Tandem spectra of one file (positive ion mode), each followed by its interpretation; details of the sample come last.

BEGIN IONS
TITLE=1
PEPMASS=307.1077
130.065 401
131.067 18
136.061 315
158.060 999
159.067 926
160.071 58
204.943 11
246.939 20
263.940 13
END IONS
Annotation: Best ion formula, uncertain: C18H15N2O3+. Estimated probability 0.78. RT 2.5 min.
Fragment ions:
  159.067 C10H9NO+•
  158.060 C10H8NO+
  130.065 C9H8N+

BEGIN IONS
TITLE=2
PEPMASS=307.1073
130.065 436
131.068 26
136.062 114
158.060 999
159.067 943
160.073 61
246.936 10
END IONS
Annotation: Best ion formula, uncertain: C18H15N2O3+. Estimated probability 0.78. RT 2.5 min.
Fragment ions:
  159.067 C10H9NO+•
  158.060 C10H8NO+
  130.065 C9H8N+

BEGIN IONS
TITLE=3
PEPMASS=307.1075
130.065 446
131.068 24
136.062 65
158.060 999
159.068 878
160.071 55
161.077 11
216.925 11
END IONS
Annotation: Best ion formula, uncertain: C18H15N2O3+. Estimated probability 0.78. RT 2.5 min.
Fragment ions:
  159.068 C10H9NO+•
  158.060 C10H8NO+
  130.065 C9H8N+

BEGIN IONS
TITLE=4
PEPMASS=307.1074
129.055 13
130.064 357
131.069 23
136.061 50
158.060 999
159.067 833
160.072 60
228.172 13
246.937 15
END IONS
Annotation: Best ion formula, uncertain: C18H15N2O3+. Estimated probability 0.78. RT 2.5 min.
Fragment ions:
  159.067 C10H9NO+•
  158.060 C10H8NO+
  130.064 C9H8N+

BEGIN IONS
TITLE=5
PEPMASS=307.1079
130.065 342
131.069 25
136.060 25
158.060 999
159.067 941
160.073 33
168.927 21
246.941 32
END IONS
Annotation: Best ion formula, uncertain: C18H15N2O3+. Estimated probability 0.78. RT 2.5 min.
Fragment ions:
  159.067 C10H9NO+•
  158.060 C10H8NO+
  130.065 C9H8N+

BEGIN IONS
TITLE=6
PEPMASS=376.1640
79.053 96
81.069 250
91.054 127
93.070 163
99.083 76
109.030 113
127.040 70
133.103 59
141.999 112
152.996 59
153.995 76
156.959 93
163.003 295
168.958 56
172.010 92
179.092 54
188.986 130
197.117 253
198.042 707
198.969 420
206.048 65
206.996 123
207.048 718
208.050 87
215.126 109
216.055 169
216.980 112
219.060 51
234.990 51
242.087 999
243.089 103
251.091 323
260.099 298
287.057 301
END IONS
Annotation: Small ions: 93.070 C7H9+, 91.054 C7H7+, 81.069 C6H9+. RT 2.6 min.

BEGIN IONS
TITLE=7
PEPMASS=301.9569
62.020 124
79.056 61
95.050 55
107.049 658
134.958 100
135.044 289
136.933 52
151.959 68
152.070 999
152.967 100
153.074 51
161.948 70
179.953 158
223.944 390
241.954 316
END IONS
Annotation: Likely inorganic or metal-containing ion. A better scan would help confirm this. Estimated probability 0.78. RT 2.7 min.

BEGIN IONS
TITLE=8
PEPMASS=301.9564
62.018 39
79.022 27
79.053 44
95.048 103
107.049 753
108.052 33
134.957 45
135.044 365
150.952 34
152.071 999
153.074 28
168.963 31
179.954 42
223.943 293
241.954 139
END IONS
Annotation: Likely inorganic or metal-containing ion. A better scan would help confirm this. Estimated probability 0.78. RT 2.7 min.

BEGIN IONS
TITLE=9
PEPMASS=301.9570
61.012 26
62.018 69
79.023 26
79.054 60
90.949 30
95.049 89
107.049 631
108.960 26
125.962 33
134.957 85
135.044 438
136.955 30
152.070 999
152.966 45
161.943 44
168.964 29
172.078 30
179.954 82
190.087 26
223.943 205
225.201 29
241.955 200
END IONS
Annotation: Likely inorganic or metal-containing ion. A better scan would help confirm this. Estimated probability 0.78. RT 2.7 min.

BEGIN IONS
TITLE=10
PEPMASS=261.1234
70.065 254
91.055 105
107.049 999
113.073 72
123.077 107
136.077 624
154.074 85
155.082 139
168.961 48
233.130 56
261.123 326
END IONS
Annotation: Tentatively cyclo(tyrosyl-prolyl), O=C1NC(Cc2ccc(O)cc2)C(=O)N2CCCC12 or a related isomer (C14H16N2O3, [M+H]+). The call may need more than this one scan. Estimated probability 0.53. RT 2.8 min.
Fragment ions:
  261.123 C14H17N2O3+ (precursor)
  155.082 C7H11N2O2+
  136.077 C8H10NO+
  123.077 C3H11N2O3+
  107.049 C7H7O+
  70.065 C4H8N+
Possible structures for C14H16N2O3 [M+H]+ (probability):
  cyclo(tyrosyl-prolyl), O=C1NC(Cc2ccc(O)cc2)C(=O)N2CCCC12, p=0.53
  O=C1NC2CCCN(C2=O)C1Cc1ccc(O)cc1, p=0.04
  other, p=0.43

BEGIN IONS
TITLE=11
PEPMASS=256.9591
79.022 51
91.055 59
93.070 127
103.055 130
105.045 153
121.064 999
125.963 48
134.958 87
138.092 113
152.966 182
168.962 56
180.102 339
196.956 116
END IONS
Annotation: Unassigned. RT 3.1 min.

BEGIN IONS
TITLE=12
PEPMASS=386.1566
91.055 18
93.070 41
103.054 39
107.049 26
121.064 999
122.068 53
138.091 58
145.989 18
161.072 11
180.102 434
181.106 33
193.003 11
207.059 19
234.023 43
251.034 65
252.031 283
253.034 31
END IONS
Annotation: Small ions: 121.064 C8H9O+. RT 3.2 min.

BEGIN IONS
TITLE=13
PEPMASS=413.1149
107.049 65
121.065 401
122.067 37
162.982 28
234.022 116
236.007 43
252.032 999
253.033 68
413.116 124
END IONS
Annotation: Small ions: 121.065 C8H9O+, 107.049 C7H7O+. RT 3.2 min.

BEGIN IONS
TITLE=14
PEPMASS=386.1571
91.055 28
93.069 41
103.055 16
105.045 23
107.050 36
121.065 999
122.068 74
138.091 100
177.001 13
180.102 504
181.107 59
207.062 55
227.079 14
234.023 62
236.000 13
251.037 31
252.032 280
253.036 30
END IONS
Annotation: Small ions: 138.091 C8H12NO+, 121.065 C8H9O+. RT 3.2 min.

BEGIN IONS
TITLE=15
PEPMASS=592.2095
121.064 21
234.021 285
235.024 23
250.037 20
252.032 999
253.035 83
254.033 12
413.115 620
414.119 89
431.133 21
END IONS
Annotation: No annotation. RT 3.2 min.

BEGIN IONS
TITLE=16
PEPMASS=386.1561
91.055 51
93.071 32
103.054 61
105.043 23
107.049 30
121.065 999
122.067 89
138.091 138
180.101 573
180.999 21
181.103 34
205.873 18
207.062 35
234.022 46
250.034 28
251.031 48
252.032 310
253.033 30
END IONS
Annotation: Small ions: 121.065 C8H9O+, 103.054 C8H7+, 91.055 C7H7+. RT 3.2 min.

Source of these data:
Species: Streptomyces coelicolor
Acquired on: ESI-qQTOF Impact II
Study design: Streptomyces sp. BRA-346 produces epoxyketone peptide proteasome inhibitors at low yield. The epn/tmc gene cluster was cloned into the host Streptomyces coelicolor M1146, and extracts of the wild type, the recombinant and the host were compared by LC-MS/MS molecular networking.
Medium: A1 medium
Strain: M1146
Genotype: host without cluster
Method: positive mode LC-MS/MS
Extract: ethyl acetate crude extract
Study: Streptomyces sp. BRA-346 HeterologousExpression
